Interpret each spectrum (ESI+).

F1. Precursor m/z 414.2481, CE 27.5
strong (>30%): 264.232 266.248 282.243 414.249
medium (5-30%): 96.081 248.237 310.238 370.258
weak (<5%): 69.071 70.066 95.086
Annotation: Ion formula probably C21H36NO7+. The call may need more than this one scan.
Peaks: 69.071 = C5H9+; 95.086 = C7H11+; 248.237 = C17H30N+; 264.232 = C17H30NO+; 266.248 = C17H32NO+; 282.243 = C17H32NO2+; 310.238 = C18H32NO3+; 370.258 = C20H36NO5+ loss of CO2; 414.249 = precursor

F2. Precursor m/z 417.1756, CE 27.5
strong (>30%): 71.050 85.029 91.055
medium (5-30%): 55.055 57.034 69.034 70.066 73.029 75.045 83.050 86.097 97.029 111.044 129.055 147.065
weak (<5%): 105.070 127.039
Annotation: Tentatively CC1OC(OC2C(OCc3ccccc3)OC(CO)C(O)C2O)C(O)C(O)C1O or a related isomer (C19H28O10, [M+H]+). Likely class: Organooxygen compounds.
Peaks: 55.055 = C4H7+; 57.034 = C3H5O+; 69.034 = C4H5O+; 71.050 = C4H7O+; 73.029 = C3H5O2+; 75.045 = C3H7O2+; 83.050 = C5H7O+; 85.029 = C4H5O2+; 91.055 = C7H7+; 97.029 = C5H5O2+; 105.070 = C8H9+; 111.044 = C6H7O2+; 127.039 = C6H7O3+; 129.055 = C6H9O3+; 147.065 = C6H11O4+

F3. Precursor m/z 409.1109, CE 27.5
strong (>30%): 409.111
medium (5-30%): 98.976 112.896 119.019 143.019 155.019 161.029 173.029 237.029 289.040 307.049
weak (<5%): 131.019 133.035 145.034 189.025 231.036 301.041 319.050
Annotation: No formula scored well. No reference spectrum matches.

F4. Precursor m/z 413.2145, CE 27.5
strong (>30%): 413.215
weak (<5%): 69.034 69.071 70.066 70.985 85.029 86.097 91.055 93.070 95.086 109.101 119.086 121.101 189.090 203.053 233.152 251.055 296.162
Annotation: Mass differences fit C6H12O6 to 233.152. By mass alone: 121.101 C9H13+, 119.086 C9H11+, 109.101 C8H13+, 95.086 C7H11+, 93.070 C7H9+, 91.055 C7H7+, 86.097 C5H12N+, 85.029 C4H5O2+, 70.066 C4H8N+, 69.071 C5H9+, 69.034 C4H5O+. No formula scored well. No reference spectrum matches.

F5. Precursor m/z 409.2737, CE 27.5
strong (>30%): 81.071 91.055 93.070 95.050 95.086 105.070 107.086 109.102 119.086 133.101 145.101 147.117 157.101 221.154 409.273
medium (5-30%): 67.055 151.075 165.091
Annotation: Likely formula C27H36O3 ([M+H]+, ion C27H37O3+).
Possible structures for C27H36O3 [M+H]+ (probability): Apo-10'-violaxanthal, CC(C=CC=O)=CC=CC=C(C)C=CC=C(C)C=CC12OC1(C)CC(O)CC2(C)C: 0.23; CC(C=CC=O)=CC=CC=C(C)C=CC=C(C)C1C=C2C(C)(C)CC(O)CC2(C)O1 (in silico): 0.05; CC(=O)CCCC(C)(C)C(=O)C=CC(C)=CC=CC(C)=CC=CC=C(C)C=CC=O: 0.03; not listed: 0.69
Peaks: 67.055 = C5H7+; 81.071 = C6H9+; 91.055 = C7H7+; 93.070 = C7H9+; 95.050 = C6H7O+; 95.086 = C7H11+; 105.070 = C8H9+; 107.086 = C8H11+; 109.102 = C8H13+; 119.086 = C9H11+; 133.101 = C10H13+; 145.101 = C11H13+; 147.117 = C11H15+; 151.075 = C9H11O2+; 157.101 = C12H13+; 165.091 = C10H13O2+; 221.154 = C14H21O2+; 409.273 = precursor

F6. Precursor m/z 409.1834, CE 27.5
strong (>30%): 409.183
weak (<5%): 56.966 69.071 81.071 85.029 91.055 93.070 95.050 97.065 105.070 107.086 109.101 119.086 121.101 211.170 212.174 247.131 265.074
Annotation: Ion formula probably C19H30NaO8+.
Peaks: 69.071 = C5H9+; 81.071 = C6H9+; 85.029 = C4H5O2+; 91.055 = C7H7+; 93.070 = C7H9+; 95.050 = C6H7O+; 97.065 = C6H9O+; 105.070 = C8H9+; 107.086 = C8H11+; 109.101 = C8H13+; 119.086 = C9H11+; 121.101 = C9H13+; 211.170 = C13H23O2+; 247.131 = C13H20NaO3+; 409.183 = precursor

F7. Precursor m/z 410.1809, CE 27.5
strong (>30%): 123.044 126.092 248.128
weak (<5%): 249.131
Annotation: Likely formula C20H27NO8 ([M+H]+, ion C20H28NO8+).
Peaks: 123.044 = C7H7O2+; 126.092 = C7H12NO+; 248.128 = C14H18NO3+

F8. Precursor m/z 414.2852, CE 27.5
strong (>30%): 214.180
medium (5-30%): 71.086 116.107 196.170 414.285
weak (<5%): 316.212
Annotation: Ion formula probably C22H40NO6+.
Peaks: 71.086 = C5H11+; 116.107 = C6H14NO+; 196.170 = C12H22NO+; 214.180 = C12H24NO2+; 316.212 = C16H30NO5+ loss of C6H10O; 414.285 = precursor

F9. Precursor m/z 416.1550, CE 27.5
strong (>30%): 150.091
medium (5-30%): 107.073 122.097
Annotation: By mass alone: 150.091 C9H12NO+, 122.097 C8H12N+. Formula candidates: C18H26NO10+ (94% of fragment height). If right, neutral C18H22O10, [M+NH4]+. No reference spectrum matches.

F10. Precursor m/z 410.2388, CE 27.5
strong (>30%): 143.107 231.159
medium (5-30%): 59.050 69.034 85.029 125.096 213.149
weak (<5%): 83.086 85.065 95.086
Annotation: Formula candidates: C18H36NO9+ (78% of fragment height). If right, neutral C18H32O9, [M+NH4]+. Assuming C18H36NO9+: fragments: 231.159 C12H23O4+, 213.149 C12H21O3+, 143.107 C8H15O2+, 125.096 C8H13O+, 95.086 C7H11+, 85.065 C5H9O+, 85.029 C4H5O2+, 83.086 C6H11+, 69.034 C4H5O+, 59.050 C3H7O+. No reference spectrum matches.

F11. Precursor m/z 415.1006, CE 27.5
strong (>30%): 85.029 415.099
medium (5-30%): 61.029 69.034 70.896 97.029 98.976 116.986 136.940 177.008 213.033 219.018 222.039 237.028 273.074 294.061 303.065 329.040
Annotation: By mass alone: 97.029 C5H5O2+, 85.029 C4H5O2+, 69.034 C4H5O+, 61.029 C2H5O2+. No formula scored well. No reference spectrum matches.

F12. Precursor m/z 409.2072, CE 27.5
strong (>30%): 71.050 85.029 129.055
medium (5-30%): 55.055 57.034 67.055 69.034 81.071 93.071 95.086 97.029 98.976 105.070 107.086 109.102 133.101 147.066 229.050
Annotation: Likely formula C18H32O10 ([M+H]+, ion C18H33O10+). Likely class: Fatty Acyls.
Possible structures for C18H32O10 [M+H]+ (probability): CCC=CCCOC1OC(COC2OC(C)C(O)C(O)C2O)C(O)C(O)C1O: 0.15; not listed: 0.85
Peaks: 55.055 = C4H7+; 57.034 = C3H5O+; 67.055 = C5H7+; 69.034 = C4H5O+; 71.050 = C4H7O+; 81.071 = C6H9+; 85.029 = C4H5O2+; 93.071 = C7H9+; 95.086 = C7H11+; 97.029 = C5H5O2+; 105.070 = C8H9+; 107.086 = C8H11+; 109.102 = C8H13+; 129.055 = C6H9O3+; 133.101 = C10H13+; 147.066 = C6H11O4+

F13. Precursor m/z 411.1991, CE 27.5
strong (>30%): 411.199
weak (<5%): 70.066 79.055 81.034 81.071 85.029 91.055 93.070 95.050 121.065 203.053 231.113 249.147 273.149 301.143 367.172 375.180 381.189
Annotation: Mass differences fit CH2O to 381.189, C6H10O5 to 249.147. By mass alone: 121.065 C8H9O+, 95.050 C6H7O+, 93.070 C7H9+, 91.055 C7H7+, 85.029 C4H5O2+, 81.071 C6H9+, 81.034 C5H5O+, 79.055 C6H7+. No formula scored well. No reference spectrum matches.

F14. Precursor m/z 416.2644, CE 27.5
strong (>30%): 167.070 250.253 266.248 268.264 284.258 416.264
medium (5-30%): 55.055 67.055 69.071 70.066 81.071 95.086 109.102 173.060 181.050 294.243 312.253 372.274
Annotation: Mass differences fit CO2 to 372.274. Formula candidates: C21H38NO7+ (88% of fragment height). Assuming C21H38NO7+: fragments: 372.274 C20H38NO5+, 312.253 C18H34NO3+, 294.243 C18H32NO2+, 284.258 C17H34NO2+, 268.264 C17H34NO+, 266.248 C17H32NO+, 250.253 C17H32N+, 181.050 C9H9O4+, 173.060 C11H9O2+, 167.070 C9H11O3+, 109.102 C8H13+, 95.086 C7H11+, 81.071 C6H9+, 69.071 C5H9+, 67.055 C5H7+, 55.055 C4H7+. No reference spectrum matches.

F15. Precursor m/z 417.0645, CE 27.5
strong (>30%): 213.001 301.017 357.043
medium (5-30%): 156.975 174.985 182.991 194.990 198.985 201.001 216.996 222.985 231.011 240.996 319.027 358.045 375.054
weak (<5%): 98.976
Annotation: Mass differences fit C2H4O2 to 357.043. Formula candidates: C14H18NaO13+ (89% of fragment height). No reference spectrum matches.

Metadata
Source given for the study: Causonis japonica
Instrument: Q Exactive
Data set: Reference metabolome of Causonis japonica, several tissues, redundant spectra removed
